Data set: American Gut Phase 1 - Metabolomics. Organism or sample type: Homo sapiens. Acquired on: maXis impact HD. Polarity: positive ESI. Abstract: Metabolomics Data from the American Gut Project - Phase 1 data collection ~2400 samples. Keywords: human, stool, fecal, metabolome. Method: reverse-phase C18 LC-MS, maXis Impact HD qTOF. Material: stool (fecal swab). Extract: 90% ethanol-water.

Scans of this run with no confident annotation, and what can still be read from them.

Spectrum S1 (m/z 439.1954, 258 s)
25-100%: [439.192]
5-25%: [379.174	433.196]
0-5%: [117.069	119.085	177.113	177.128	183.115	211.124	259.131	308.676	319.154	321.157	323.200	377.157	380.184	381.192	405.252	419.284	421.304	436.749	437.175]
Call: Ion formula probably C20H32NaO9+. This scan alone may not settle the call.

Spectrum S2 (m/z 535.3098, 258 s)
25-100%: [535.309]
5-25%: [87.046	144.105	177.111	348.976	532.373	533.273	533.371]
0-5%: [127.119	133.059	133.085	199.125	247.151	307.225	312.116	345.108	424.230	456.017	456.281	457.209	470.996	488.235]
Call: Composition C24H48NaO11+; not identified further. Another ion of the same compound would help confirm this.

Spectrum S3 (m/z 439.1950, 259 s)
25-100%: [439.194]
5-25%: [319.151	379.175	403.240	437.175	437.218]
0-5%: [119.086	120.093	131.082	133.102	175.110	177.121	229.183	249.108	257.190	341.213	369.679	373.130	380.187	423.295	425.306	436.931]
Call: Ion formula probably C20H32NaO9+. This scan alone may not settle the call.

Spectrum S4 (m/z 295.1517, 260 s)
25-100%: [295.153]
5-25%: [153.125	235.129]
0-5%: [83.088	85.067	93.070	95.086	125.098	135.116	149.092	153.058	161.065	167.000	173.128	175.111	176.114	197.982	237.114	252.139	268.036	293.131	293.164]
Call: Composition C14H24NaO5+; not identified further. This scan alone may not settle the call.

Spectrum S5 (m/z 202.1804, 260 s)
25-100%: [174.185 [C10H24NO+ (loss of CO)]	202.181 [C11H24NO2+ (precursor)]]
5-25%: [156.176	184.171 [C11H22NO+ (loss of H2O)]]
0-5%: [110.031	159.083	159.976	160.970	175.191	185.168	186.810]
Call: Likely formula C11H23NO2 ([M+H]+, ion C11H24NO2+). This scan alone may not settle the call. Confidence 0.84.

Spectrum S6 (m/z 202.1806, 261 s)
25-100%: [174.186 [C10H24NO+ (loss of CO)]	202.181 [C11H24NO2+ (precursor)]]
5-25%: [184.172]
0-5%: [83.086	95.084	115.978	123.117	156.181	156.981	159.115	159.971	175.188	177.963	178.975	183.091	183.141	185.174]
Call: Likely formula C11H23NO2 ([M+H]+, ion C11H24NO2+). This scan alone may not settle the call. Confidence 0.90.

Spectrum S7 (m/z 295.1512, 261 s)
25-100%: [295.152 [C14H24NaO5+ (precursor)]]
5-25%: [95.086 [C7H11+]	153.132	235.132 [C14H19O3+ (loss of H5NaO2)]]
0-5%: [123.111	129.069 [C10H9+ (loss of C4H15NaO5)]	160.116	167.110	173.016	175.111	194.910	213.145	234.119	235.100	236.129	240.137	241.192	253.141 [C12H22NaO4+ (loss of C2H2O)]	274.116	277.204	293.171	293.216]
Call: Likely formula C14H24O5 ([M+Na]+, ion C14H24NaO5+). This scan alone may not settle the call. Confidence 0.77.
Candidates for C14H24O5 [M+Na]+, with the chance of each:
- CC(=O)OC1CC(C(C)(C)O)C(OC(C)=O)CC1C 0.17
- CC(=O)OCC(C)(OC(C)=O)C1CCC(CO)CC1 (in silico) 0.03
- something else 0.80

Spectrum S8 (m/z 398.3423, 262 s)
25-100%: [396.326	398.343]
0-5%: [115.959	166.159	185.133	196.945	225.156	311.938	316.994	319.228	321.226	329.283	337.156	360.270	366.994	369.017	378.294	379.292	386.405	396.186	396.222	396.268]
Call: Ion formula probably C27H44NO+.

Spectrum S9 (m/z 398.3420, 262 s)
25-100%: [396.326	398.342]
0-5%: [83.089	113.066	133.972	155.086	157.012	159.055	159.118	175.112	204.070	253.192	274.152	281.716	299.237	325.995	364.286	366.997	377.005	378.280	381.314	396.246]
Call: Composition C27H44NO+; not identified further.

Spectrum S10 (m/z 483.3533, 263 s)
25-100%: [117.091 [C6H13O2+]	175.130]
5-25%: [99.081 [C6H11O+]	104.106	108.092	168.103	176.134	180.047	233.174 [C12H25O4+]	246.095	260.048	291.216 [C15H31O5+ (loss of C9H20O4)]	311.209	323.099	428.286	459.906	462.226	481.192	481.262	483.352 [C24H51O9+ (precursor)]]
0-5%: [115.081	173.127]
Call: [M+H]+ of C24H50O9, probably PPG (8), CC(O)COC(C)COC(C)COC(C)COC(C)COC(C)COC(C)COC(C)CO. Likely class: Organooxygen compounds. Confidence 0.82.
Candidates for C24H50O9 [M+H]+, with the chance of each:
- PPG (8), CC(O)COC(C)COC(C)COC(C)COC(C)COC(C)COC(C)COC(C)CO 0.82
- CC(O)COC(C)COC(C)COC(C)COCC(C)OCC(C)OCC(C)OCC(C)O 0.03
- something else 0.15

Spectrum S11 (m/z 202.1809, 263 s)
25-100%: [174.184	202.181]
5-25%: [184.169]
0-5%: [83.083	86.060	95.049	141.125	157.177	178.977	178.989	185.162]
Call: Ion formula probably C11H24NO2+. This scan alone may not settle the call.

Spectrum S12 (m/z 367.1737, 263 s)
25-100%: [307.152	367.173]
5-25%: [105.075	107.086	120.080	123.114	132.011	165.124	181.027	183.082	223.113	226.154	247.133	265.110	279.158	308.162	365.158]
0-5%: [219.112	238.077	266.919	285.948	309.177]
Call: Mass differences fit C2H4O2 to 307.152, C2H8NO4P to 226.154.

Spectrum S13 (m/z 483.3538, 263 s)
25-100%: [117.091 [C6H13O2+]	175.134 [C9H19O3+]]
5-25%: [99.080 [C6H11O+]	104.105	118.094	119.094	127.876	129.078	159.116 [C12H15+]	176.131	205.086 [C12H13O3+]	231.169	233.176 [C12H25O4+]	241.157	269.111	295.053	363.176	387.930	465.354	474.705	481.259	483.354 [C24H51O9+ (precursor)]]
Call: Tentatively PPG (8), CC(O)COC(C)COC(C)COC(C)COC(C)COC(C)COC(C)COC(C)CO (C24H50O9, [M+H]+). Confidence 0.52.
Candidates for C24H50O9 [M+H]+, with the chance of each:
- PPG (8), CC(O)COC(C)COC(C)COC(C)COC(C)COC(C)COC(C)COC(C)CO 0.52
- something else 0.48

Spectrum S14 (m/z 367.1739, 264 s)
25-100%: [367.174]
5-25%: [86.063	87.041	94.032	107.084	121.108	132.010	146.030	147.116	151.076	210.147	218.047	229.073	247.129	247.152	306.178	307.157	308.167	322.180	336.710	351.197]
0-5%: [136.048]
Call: Ion formula probably C17H28NaO7+. This scan alone may not settle the call.

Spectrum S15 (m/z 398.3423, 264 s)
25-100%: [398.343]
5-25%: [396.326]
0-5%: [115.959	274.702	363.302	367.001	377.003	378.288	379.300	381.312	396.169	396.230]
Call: Composition C27H44NO+; not identified further. This scan alone may not settle the call.

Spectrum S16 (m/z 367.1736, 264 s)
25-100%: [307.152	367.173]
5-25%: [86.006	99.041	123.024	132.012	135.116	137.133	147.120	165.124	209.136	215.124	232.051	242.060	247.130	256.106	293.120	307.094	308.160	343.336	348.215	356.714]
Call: Ion formula probably C17H28NaO7+. This scan alone may not settle the call.

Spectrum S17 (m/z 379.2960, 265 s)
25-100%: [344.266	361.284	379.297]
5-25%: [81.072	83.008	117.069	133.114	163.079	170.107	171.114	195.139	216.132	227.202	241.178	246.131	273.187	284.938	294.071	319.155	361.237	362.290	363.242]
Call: Ion formula probably C22H39N2O3+.

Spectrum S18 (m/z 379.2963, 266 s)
25-100%: [361.286 [C22H37N2O2+ (loss of H2O)]	379.295 [C22H39N2O3+ (precursor)]]
5-25%: [145.068	319.147	344.255	362.281]
0-5%: [92.056	99.079	137.133 [C10H17+]	161.068	163.072	164.080	169.122 [C10H17O2+]	171.114	175.080	211.142	237.117	237.137	250.731	273.189	325.948	347.202]
Call: Likely formula C22H38N2O3 ([M+H]+, ion C22H39N2O3+). This scan alone may not settle the call. Confidence 0.74.

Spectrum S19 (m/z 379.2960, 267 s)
25-100%: [361.285 [C22H37N2O2+ (loss of H2O)]	379.296 [C22H39N2O3+ (precursor)]]
5-25%: [135.114	175.076 [C11H11O2+]	319.154	344.258 [C22H34NO2+ (loss of H2O + NH3)]	362.291]
0-5%: [81.068	121.102 [C9H13+]	123.041	147.082	163.075 [C10H11O2+]	165.088	225.739	237.095	254.076	255.174	297.173	323.141	345.262	361.234	363.250]
Call: Ion formula probably C22H39N2O3+. Confidence 0.83.

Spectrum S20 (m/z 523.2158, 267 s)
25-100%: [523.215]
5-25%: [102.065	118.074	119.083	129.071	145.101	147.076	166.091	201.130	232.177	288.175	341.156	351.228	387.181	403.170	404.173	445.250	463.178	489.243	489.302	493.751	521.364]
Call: Ion formula probably C24H36NaO11+. This scan alone may not settle the call.

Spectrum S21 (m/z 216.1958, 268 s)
25-100%: [174.185 [C10H24NO+ (loss of C2H2O)]	216.195 [C12H26NO2+ (precursor)]]
5-25%: [113.090	132.082	168.108	175.187	195.007	198.186 [C12H24NO+ (loss of H2O)]]
0-5%: [156.176]
Call: Likely formula C12H25NO2 ([M+H]+, ion C12H26NO2+). This scan alone may not settle the call. Confidence 0.91.
Candidates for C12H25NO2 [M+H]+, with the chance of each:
- CC(=O)NCCCCCCCCCCO (in silico) 0.09
- CCCCCCCCN(CCO)C(C)=O (in silico) 0.05
- something else 0.86

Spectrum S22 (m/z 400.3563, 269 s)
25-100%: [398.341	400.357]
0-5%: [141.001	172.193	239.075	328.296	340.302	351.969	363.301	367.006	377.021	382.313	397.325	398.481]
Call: Composition C27H46NO+; not identified further. This scan alone may not settle the call.
